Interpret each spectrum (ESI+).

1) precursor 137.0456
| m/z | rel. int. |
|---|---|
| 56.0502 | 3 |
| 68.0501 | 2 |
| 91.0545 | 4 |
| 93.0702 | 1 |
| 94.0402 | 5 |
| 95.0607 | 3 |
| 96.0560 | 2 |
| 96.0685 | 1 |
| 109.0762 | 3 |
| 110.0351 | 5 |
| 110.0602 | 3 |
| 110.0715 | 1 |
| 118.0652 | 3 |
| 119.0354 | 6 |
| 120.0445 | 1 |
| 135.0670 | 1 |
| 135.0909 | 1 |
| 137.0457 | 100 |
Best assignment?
Ion C5H5N4O+, likely [M+H]+ of C5H4N4O; structure open. RT 3.7 min.

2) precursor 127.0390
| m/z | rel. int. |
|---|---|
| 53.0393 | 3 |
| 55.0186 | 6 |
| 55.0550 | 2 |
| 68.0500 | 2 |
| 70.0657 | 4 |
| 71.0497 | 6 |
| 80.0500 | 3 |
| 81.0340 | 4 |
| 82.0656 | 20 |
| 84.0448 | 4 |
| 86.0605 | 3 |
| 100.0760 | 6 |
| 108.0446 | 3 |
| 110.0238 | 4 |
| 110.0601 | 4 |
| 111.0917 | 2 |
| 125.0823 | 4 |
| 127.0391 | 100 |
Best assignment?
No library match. No formula scored well. Neutral losses: CH2O2 to 81.0340, C2H2O3 to 53.0393. Small ions: 81.0340 C5H5O+, 71.0497 C4H7O+, 55.0550 C4H7+, 55.0186 C3H3O+, 53.0393 C4H5+. RT 3.7 min.

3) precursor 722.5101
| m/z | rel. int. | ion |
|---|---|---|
| 60.0815 | 6 | C3H10N+ |
| 67.0548 | 6 | C5H7+ |
| 79.0547 | 5 | C6H7+ |
| 81.0703 | 4 | C6H9+ |
| 86.0968 | 27 | C5H12N+ |
| 91.0545 | 5 | C7H7+ |
| 124.9998 | 20 | C2H6O4P+ |
| 184.0732 | 100 | C5H15NO4P+ |
| 185.0768 | 11 |  |
| 359.2572 | 9 | C23H35O3+ |
| 361.2732 | 4 | C23H37O3+ |
| 364.2605 | 4 | C18H39NO4P+ |
Best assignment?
Tentative composition C41H73NO7P+. Likely class: Glycerophospholipids. RT 3.8 min.

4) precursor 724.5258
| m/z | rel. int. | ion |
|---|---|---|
| 55.0549 | 14 | C4H7+ |
| 67.0548 | 32 | C5H7+ |
| 69.0704 | 16 | C5H9+ |
| 79.0547 | 26 | C6H7+ |
| 81.0704 | 28 | C6H9+ |
| 86.0968 | 57 | C5H12N+ |
| 91.0546 | 33 | C7H7+ |
| 93.0702 | 26 | C7H9+ |
| 95.0858 | 21 | C7H11+ |
| 105.0701 | 16 | C8H9+ |
| 124.9999 | 20 |  |
| 146.9816 | 14 | C2H5NaO4P+ |
| 184.0732 | 100 |  |
| 185.0769 | 24 |  |
| 361.2729 | 63 |  |
| 362.2771 | 15 |  |
| 364.2603 | 26 |  |
| 666.4827 | 18 | C36H70NNaO6P+ (loss of C3H6O) |
Which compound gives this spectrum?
Tentative composition C39H76NNaO7P+. Another ion of the same compound would help confirm this. RT 3.7 min.

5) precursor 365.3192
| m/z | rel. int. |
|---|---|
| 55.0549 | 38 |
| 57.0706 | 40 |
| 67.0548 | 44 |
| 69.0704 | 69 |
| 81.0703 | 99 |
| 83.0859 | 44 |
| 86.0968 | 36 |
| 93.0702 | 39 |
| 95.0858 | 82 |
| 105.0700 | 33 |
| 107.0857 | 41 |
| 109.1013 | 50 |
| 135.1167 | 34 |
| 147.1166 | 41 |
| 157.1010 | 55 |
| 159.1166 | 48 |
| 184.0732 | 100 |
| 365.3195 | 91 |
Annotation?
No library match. No formula scored well. Small ions: 159.1166 C12H15+, 157.1010 C12H13+, 147.1166 C11H15+, 135.1167 C10H15+, 109.1013 C8H13+, 107.0857 C8H11+, 105.0700 C8H9+, 95.0858 C7H11+, 93.0702 C7H9+, 86.0968 C5H12N+, 83.0859 C6H11+, 81.0703 C6H9+, 69.0704 C5H9+, 67.0548 C5H7+, 57.0706 C4H9+, 55.0549 C4H7+. RT 3.7 min.

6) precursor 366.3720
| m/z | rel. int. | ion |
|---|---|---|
| 55.0549 | 43 | C4H7+ |
| 57.0705 | 52 | C4H9+ |
| 67.0548 | 21 | C5H7+ |
| 69.0704 | 68 | C5H9+ |
| 71.0861 | 27 | C5H11+ |
| 81.0703 | 37 | C6H9+ |
| 83.0859 | 53 | C6H11+ |
| 93.0701 | 20 | C7H9+ |
| 95.0858 | 31 | C7H11+ |
| 97.1014 | 38 | C7H13+ |
| 107.0856 | 16 | C8H11+ |
| 109.1014 | 21 | C8H13+ |
| 111.1169 | 15 | C8H15+ |
| 121.1012 | 15 | C9H13+ |
| 135.1168 | 16 | C10H15+ |
| 331.3349 | 16 | C24H43+ (loss of H2O + NH3) |
| 349.3456 | 32 | C24H45O+ (loss of NH3) |
| 366.3720 | 100 | C24H48NO+ precursor |
What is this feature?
Ion C24H48NO+, likely [M+H]+ of C24H47NO; structure open. Likely class: Fatty Acyls. RT 3.7 min.

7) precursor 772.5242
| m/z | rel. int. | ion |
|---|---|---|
| 55.0549 | 4 | C4H7+ |
| 60.0814 | 6 | C3H10N+ |
| 67.0548 | 13 | C5H7+ |
| 79.0547 | 10 | C6H7+ |
| 81.0703 | 10 | C6H9+ |
| 86.0968 | 29 | C5H12N+ |
| 91.0546 | 12 | C7H7+ |
| 93.0701 | 8 | C7H9+ |
| 95.0858 | 8 | C7H11+ |
| 105.0701 | 7 | C8H9+ |
| 119.0854 | 4 | C9H11+ |
| 124.9997 | 19 | C2H6O4P+ |
| 184.0731 | 100 | C5H15NO4P+ |
| 185.0768 | 4 |  |
| 385.2727 | 21 |  |
| 386.2763 | 5 |  |
| 388.2599 | 6 | C20H39NO4P+ |
| 629.5447 | 5 |  |
Best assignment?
Tentative composition C45H75NO7P+. Another ion of the same compound would help confirm this. RT 3.7 min.

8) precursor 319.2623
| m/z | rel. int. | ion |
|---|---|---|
| 55.0549 | 33 | C4H7+ |
| 67.0548 | 69 | C5H7+ |
| 69.0704 | 45 | C5H9+ |
| 79.0547 | 42 | C6H7+ |
| 81.0703 | 80 | C6H9+ |
| 83.0859 | 30 | C6H11+ |
| 91.0545 | 36 | C7H7+ |
| 93.0702 | 65 | C7H9+ |
| 95.0858 | 80 | C7H11+ |
| 105.0700 | 32 | C8H9+ |
| 107.0857 | 35 | C8H11+ |
| 109.1013 | 38 | C8H13+ |
| 119.0856 | 32 | C9H11+ |
| 121.1012 | 52 | C9H13+ |
| 133.1010 | 26 | C10H13+ |
| 135.1168 | 24 | C10H15+ |
| 287.2361 | 27 | C20H31O+ (loss of CH4O) |
| 319.2620 | 100 | C21H35O2+ precursor |
What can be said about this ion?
A weak lead: FA 20:3;O methyl ester, C21H36O3, [M+H-H2O]+. RT 3.7 min.

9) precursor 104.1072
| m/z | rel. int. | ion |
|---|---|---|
| 56.0501 | 3 | C3H6N+ (loss of C2H8O) |
| 58.0658 | 23 | C3H8N+ (loss of C2H6O) |
| 59.0736 | 2 |  |
| 60.0451 | 16 | C2H6NO+ (loss of C3H8) |
| 60.0814 | 24 | C3H10N+ (loss of C2H4O) |
| 61.0113 | 2 |  |
| 79.0547 | 3 |  |
| 85.0288 | 5 |  |
| 86.0322 | 1 |  |
| 86.0604 | 3 |  |
| 87.0444 | 4 |  |
| 88.0397 | 2 |  |
| 89.0423 | 1 |  |
| 95.0495 | 1 |  |
| 102.0552 | 3 |  |
| 102.0916 | 5 |  |
| 102.1281 | 2 |  |
| 104.1072 | 100 | C5H14NO+ precursor |
Best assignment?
Tentative composition C5H14NO+. May be an in-source fragment. RT 3.7 min.

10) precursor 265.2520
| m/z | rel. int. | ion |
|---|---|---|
| 55.0549 | 31 | C4H7+ |
| 57.0706 | 16 | C4H9+ |
| 67.0548 | 38 | C5H7+ |
| 69.0704 | 40 | C5H9+ |
| 79.0547 | 25 | C6H7+ |
| 81.0703 | 45 | C6H9+ |
| 82.0655 | 100 |  |
| 83.0859 | 28 | C6H11+ |
| 93.0702 | 28 | C7H9+ |
| 95.0858 | 43 | C7H11+ |
| 96.0811 | 20 |  |
| 97.1014 | 21 | C7H13+ |
| 107.0857 | 19 | C8H11+ |
| 109.1013 | 19 | C8H13+ |
| 121.1012 | 24 | C9H13+ |
| 135.1167 | 21 | C10H15+ |
| 247.2415 | 29 | C18H31+ (loss of H2O) |
| 265.2513 | 51 | C18H33O+ precursor |
What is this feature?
Ion formula C18H33O+; adduct and structure open. RT 3.7 min.

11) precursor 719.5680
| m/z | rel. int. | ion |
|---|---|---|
| 60.0814 | 6 | C3H10N+ |
| 86.0968 | 28 | C5H12N+ |
| 124.9998 | 19 | C2H6O4P+ |
| 184.0732 | 100 | C5H15NO4P+ |
| 185.0768 | 4 |  |
Best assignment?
Ion C39H80N2O7P+, likely [M+H]+ of C39H79N2O7P; structure open. RT 3.7 min.

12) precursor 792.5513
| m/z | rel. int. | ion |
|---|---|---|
| 57.0705 | 23 | C4H9+ |
| 67.0548 | 32 | C5H7+ |
| 71.0860 | 14 | C5H11+ |
| 79.0547 | 26 | C6H7+ |
| 81.0703 | 25 | C6H9+ |
| 86.0968 | 31 | C5H12N+ |
| 91.0545 | 38 | C7H7+ |
| 93.0702 | 19 | C7H9+ |
| 95.0858 | 20 | C7H11+ |
| 105.0700 | 14 | C8H9+ |
| 117.0699 | 13 | C9H9+ |
| 119.0855 | 10 | C9H11+ |
| 124.9998 | 22 | C2H6O4P+ |
| 131.0857 | 12 | C10H11+ |
| 184.0731 | 100 | C5H15NO4P+ |
| 185.0767 | 13 |  |
| 651.5327 | 71 |  |
| 652.5357 | 26 |  |
What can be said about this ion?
Tentative composition C45H79NO8P+. Likely class: Glycerophospholipids. RT 3.6 min.

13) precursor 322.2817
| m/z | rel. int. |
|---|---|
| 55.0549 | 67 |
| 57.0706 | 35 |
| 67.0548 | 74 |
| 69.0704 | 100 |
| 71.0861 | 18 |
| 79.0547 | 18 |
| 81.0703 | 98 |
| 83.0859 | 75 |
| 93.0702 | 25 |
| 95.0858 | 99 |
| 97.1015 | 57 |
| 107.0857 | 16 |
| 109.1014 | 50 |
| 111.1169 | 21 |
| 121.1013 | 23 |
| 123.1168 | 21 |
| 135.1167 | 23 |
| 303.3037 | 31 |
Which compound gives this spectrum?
Tentative composition C21H37O2+. The selected precursor is its M+1 isotope peak. RT 3.6 min.

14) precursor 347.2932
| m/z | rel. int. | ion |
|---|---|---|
| 55.0549 | 13 | C4H7+ |
| 67.0548 | 40 | C5H7+ |
| 69.0704 | 16 | C5H9+ |
| 79.0547 | 29 | C6H7+ |
| 81.0703 | 45 | C6H9+ |
| 83.0861 | 11 | C6H11+ |
| 91.0546 | 18 | C7H7+ |
| 93.0702 | 54 | C7H9+ |
| 95.0858 | 41 | C7H11+ |
| 105.0701 | 18 | C8H9+ |
| 107.0856 | 31 | C8H11+ |
| 109.1013 | 18 | C8H13+ |
| 119.0855 | 14 | C9H11+ |
| 121.1012 | 57 | C9H13+ |
| 133.1011 | 11 | C10H13+ |
| 135.1167 | 31 | C10H15+ |
| 149.1322 | 10 | C11H17+ |
| 347.2935 | 100 | C23H39O2+ precursor |
What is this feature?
Likely the lipid FA 23:4 (C23H38O2, [M+H]+). RT 3.6 min.

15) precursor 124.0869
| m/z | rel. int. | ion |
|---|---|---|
| 69.9015 | 3 |  |
| 80.0499 | 37 | C5H6N+ (loss of CH4N2) |
| 81.0452 | 2 | C4H5N2+ (loss of C2H5N) |
| 83.0608 | 9 | C4H7N2+ (loss of C2H3N) |
| 84.0448 | 3 |  |
| 84.0562 | 2 | C3H6N3+ (loss of C3H4) |
| 96.0447 | 12 |  |
| 105.0702 | 2 |  |
| 106.0292 | 3 |  |
| 107.0608 | 4 | C6H7N2+ (loss of NH3) |
| 108.0445 | 2 |  |
| 122.0713 | 3 |  |
| 124.0869 | 100 | C6H10N3+ precursor |
What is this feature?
Ion C6H10N3+, likely [M+H]+ of C6H9N3; structure open. RT 3.8 min.
Possible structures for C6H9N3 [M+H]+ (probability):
30% 2-amino-4,6-dimethylpyrimidine, Cc1cc(C)nc(N)n1
6% 2,5-dimethylpyrimidin-4-amine, Cc1ncc(C)c(N)n1
4% benzene-1,3,5-triamine, Nc1cc(N)cc(N)c1
60% none of these

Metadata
Species: Mus musculus
MS platform: Q Exactive Plus
Preparation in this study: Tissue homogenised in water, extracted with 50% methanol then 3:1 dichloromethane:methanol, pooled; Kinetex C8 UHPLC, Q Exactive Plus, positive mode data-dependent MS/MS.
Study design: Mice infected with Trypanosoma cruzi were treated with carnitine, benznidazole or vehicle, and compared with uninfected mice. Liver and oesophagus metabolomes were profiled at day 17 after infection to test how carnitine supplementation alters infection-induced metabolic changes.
Sample metadata: time: 17 days after infection; method: C8 column, positive mode, Q Exactive Plus; strain: C3H/HeJ; material: oesophagus; treatment: infected, vehicle (water); health: acute Chagas disease
Title: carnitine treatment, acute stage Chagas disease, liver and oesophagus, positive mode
